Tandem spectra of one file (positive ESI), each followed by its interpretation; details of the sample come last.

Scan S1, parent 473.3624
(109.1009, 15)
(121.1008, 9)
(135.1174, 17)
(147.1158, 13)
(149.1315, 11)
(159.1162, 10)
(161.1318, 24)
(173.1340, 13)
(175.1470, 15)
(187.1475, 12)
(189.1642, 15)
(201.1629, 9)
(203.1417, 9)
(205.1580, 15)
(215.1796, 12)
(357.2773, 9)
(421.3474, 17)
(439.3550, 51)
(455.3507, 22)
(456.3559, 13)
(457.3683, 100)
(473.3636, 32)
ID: Mass differences fit H2O to 455.3507. Best ion formula, uncertain: C30H49O4+. A better scan would help confirm this. tR 590 s.

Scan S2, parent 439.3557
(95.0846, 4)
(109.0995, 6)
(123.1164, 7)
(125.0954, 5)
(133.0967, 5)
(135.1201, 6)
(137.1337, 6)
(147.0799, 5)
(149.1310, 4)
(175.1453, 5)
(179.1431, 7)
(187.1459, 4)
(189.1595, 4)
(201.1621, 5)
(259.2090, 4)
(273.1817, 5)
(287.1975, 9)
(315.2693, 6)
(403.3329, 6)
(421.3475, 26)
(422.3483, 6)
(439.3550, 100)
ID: Mass differences fit 2 H2O to 403.3329. Ion formula C30H47O2+; adduct and structure open. Confidence 0.99. tR 587 s.

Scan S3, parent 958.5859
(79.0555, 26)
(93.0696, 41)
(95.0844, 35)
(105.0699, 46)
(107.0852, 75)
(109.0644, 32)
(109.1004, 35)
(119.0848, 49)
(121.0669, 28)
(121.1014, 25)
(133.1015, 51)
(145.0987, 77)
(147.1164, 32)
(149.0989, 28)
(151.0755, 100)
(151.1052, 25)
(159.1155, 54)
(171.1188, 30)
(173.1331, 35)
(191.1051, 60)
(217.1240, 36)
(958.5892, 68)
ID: Best ion formula, uncertain: C53H84NO14+. Confidence 0.88. tR 592 s.

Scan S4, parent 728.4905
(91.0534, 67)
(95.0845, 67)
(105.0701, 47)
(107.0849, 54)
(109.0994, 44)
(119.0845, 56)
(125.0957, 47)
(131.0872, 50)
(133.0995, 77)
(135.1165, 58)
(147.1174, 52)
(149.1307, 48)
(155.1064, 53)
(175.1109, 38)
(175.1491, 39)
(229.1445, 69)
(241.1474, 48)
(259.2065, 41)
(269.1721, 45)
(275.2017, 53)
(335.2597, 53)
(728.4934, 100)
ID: Best ion formula, uncertain: C39H70NO11+. A better scan would help confirm this. Confidence 0.71. tR 611 s.

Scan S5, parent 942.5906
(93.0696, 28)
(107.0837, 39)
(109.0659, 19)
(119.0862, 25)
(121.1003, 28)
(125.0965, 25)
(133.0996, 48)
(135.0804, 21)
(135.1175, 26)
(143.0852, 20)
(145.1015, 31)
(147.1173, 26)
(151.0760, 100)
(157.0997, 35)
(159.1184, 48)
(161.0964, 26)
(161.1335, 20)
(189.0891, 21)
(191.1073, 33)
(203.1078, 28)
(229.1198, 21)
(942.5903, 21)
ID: Low-mass fragments fit 157.0997 C12H13+, 143.0852 C11H11+, 135.0804 C9H11O+, 93.0696 C7H9+. Formula: undetermined. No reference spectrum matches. tR 583 s.

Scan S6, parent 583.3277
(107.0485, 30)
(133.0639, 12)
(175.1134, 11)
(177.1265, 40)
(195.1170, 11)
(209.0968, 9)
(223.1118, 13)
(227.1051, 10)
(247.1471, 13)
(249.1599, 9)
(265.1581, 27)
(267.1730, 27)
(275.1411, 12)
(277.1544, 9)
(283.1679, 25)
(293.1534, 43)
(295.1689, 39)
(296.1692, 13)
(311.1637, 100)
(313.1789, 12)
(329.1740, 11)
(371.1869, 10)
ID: Best ion formula, uncertain: C34H47O8+. Another ion of the same compound would help confirm this. Confidence 0.62. tR 601 s.

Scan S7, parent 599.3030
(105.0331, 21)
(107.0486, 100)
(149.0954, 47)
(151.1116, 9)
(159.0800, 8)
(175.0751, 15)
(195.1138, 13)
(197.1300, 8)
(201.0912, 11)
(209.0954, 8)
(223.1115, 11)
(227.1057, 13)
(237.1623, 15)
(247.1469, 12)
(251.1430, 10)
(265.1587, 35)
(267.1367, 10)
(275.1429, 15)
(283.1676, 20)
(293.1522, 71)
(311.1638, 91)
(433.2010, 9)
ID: Low-mass fragments fit 151.1116 C10H15O+. Candidate ion formulas, none certain: C28H48NaO12+ (score 0.10, explains 96%). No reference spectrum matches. tR 589 s.

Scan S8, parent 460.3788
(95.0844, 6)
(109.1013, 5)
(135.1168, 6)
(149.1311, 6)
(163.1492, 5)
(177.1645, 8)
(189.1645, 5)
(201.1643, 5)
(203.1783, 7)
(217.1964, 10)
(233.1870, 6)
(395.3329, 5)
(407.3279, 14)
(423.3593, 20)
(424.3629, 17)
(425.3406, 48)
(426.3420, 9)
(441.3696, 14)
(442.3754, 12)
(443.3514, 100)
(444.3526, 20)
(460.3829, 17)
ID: Mass differences fit NH3 to 443.3514, H2O + NH3 to 425.3406. Likely formula C29H46O3 ([M+NH4]+, ion C29H50NO3+). A better scan would help confirm this. Confidence 0.82. tR 594 s.

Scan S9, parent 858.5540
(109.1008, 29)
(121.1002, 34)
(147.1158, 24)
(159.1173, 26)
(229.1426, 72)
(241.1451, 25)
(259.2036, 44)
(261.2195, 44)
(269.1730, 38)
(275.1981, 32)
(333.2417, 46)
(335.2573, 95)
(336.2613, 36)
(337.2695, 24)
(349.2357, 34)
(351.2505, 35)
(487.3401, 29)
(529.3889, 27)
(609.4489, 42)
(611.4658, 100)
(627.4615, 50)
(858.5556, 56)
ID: Low-mass fragments fit 147.1158 C11H15+, 109.1008 C8H13+. Formula: undetermined. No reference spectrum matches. tR 618 s.

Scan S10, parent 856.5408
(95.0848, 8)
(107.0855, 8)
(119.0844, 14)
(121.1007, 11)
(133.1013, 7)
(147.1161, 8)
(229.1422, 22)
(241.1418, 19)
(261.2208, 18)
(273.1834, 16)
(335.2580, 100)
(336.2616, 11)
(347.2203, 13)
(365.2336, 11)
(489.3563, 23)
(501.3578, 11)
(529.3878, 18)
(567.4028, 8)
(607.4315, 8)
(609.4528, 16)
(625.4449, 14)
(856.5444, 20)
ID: Low-mass fragments fit 147.1161 C11H15+, 119.0844 C9H11+, 107.0855 C8H11+, 95.0848 C7H11+. Formula: undetermined. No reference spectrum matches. tR 593 s.

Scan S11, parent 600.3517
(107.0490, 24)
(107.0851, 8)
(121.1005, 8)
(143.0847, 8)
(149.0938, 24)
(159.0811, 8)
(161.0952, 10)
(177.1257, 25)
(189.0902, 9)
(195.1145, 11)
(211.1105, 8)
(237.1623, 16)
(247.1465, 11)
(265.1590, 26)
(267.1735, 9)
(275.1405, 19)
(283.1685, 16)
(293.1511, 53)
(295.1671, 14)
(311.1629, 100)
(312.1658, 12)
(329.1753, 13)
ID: Likely formula C34H46O8 ([M+NH4]+, ion C34H50NO8+). Likely class: Prenol lipids. A better scan would help confirm this. Confidence 0.87. tR 580 s.

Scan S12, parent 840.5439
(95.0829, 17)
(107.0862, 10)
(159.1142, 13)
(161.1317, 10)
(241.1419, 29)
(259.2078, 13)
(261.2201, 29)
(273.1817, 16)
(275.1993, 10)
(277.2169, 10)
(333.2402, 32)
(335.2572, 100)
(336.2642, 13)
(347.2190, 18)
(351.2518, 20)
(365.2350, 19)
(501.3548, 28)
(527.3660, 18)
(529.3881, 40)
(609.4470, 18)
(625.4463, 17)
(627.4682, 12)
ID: Formula: undetermined. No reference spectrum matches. tR 621 s.

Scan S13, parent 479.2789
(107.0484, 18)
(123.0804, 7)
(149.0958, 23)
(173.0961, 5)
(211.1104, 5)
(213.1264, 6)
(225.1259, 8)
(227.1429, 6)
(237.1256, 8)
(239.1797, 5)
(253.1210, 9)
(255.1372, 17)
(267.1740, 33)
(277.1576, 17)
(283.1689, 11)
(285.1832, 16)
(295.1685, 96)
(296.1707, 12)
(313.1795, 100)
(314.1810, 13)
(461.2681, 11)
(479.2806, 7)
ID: Mass differences fit H2O to 461.2681. Likely formula C30H38O5 ([M+H]+, ion C30H39O5+). Likely class: Prenol lipids. Confidence 0.79. tR 620 s.

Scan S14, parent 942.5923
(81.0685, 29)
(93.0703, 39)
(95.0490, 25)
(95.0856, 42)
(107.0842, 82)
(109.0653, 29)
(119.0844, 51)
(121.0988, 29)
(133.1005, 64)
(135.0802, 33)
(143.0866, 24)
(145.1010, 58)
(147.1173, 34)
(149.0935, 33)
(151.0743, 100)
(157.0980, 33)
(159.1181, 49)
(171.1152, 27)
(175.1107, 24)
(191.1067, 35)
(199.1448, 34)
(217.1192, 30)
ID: Low-mass fragments fit 145.1010 C11H13+, 119.0844 C9H11+, 107.0842 C8H11+, 95.0856 C7H11+, 93.0703 C7H9+. Formula: undetermined. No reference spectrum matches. tR 595 s.

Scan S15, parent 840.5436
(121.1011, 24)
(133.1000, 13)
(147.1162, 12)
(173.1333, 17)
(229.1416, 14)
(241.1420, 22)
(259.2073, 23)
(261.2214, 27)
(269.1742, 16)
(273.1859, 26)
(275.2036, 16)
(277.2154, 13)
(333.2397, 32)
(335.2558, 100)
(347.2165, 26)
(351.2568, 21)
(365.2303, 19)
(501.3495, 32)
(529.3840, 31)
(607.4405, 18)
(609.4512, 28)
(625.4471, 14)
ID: Low-mass fragments fit 147.1162 C11H15+. Formula: undetermined. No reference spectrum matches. tR 617 s.

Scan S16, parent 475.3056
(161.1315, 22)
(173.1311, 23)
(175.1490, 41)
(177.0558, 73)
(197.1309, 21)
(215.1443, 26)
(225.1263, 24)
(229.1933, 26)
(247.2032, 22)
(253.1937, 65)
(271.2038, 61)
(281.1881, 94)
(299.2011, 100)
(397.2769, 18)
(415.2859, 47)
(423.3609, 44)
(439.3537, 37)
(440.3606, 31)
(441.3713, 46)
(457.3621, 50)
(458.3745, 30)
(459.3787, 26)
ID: Mass differences fit C2H4O2 to 415.2859. Low-mass fragments fit 173.1311 C13H17+. Formula: undetermined. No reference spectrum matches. tR 606 s.

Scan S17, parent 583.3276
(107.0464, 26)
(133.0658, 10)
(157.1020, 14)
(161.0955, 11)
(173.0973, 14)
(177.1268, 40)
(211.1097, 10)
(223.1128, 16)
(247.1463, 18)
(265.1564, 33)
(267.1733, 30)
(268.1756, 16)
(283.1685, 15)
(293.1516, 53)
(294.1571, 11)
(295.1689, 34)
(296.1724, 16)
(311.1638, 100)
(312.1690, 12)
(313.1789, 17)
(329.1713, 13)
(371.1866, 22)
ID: Best ion formula, uncertain: C34H47O8+. Another ion of the same compound would help confirm this. Confidence 0.54. tR 595 s.

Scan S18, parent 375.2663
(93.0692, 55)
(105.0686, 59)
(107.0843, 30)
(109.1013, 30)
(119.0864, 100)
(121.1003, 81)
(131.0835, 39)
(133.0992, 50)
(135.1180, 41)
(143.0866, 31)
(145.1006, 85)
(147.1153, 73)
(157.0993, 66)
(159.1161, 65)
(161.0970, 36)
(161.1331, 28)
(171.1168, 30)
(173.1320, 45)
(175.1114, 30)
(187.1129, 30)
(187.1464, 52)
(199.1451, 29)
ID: Low-mass fragments fit 159.1161 C12H15+, 147.1153 C11H15+, 145.1006 C11H13+, 105.0686 C8H9+, 93.0692 C7H9+. Formula: undetermined. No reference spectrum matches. tR 584 s.

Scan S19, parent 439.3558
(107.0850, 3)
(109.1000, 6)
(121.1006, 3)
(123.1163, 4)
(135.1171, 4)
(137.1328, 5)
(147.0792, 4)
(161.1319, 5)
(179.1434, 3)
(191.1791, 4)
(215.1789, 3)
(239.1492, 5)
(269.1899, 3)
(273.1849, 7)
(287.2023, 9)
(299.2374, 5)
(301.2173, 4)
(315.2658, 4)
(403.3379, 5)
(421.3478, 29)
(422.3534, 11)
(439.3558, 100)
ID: Assigned ions: 273.1849 C18H25O2+, 135.1171 C10H15+, 109.1000 C8H13+. Ion formula C30H47O2+; adduct and structure open. tR 583 s.

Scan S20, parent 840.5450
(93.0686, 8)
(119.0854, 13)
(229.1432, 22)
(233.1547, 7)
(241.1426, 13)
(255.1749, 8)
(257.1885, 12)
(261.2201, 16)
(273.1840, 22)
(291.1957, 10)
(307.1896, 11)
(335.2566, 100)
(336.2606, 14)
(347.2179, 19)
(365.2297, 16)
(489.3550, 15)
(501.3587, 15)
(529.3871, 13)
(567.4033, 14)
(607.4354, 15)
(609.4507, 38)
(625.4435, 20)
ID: Low-mass fragments fit 119.0854 C9H11+, 93.0686 C7H9+. Formula: undetermined. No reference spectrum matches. tR 589 s.

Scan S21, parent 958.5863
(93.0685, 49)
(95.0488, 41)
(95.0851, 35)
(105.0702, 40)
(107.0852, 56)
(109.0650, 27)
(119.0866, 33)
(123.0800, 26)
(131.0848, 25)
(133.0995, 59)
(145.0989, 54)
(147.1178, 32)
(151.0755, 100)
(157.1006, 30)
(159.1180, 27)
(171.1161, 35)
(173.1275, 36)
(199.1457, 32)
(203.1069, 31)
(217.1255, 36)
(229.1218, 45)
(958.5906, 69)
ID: Low-mass fragments fit 171.1161 C13H15+, 151.0755 C9H11O2+, 107.0852 C8H11+, 105.0702 C8H9+, 95.0851 C7H11+. Formula: undetermined. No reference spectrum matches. tR 607 s.

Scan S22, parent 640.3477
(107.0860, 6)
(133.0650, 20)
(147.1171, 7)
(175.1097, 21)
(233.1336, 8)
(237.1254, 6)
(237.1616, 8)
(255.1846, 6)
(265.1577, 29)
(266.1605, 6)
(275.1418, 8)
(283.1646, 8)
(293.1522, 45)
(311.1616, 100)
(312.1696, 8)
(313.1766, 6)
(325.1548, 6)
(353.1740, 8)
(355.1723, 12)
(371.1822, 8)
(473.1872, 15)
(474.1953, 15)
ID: Assigned ions: 311.1616 C20H23O3+, 293.1522 C20H21O2+, 265.1577 C19H21O+, 175.1097 C12H15O+. Best ion formula, uncertain: C36H50NO9+. Confidence 0.56. tR 611 s.

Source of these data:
Source: Euphorbia lathyris
Mass spectrometer: Maxis II q-TOF
Preparation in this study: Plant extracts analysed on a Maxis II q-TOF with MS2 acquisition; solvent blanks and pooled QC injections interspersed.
Title: Various plant parts
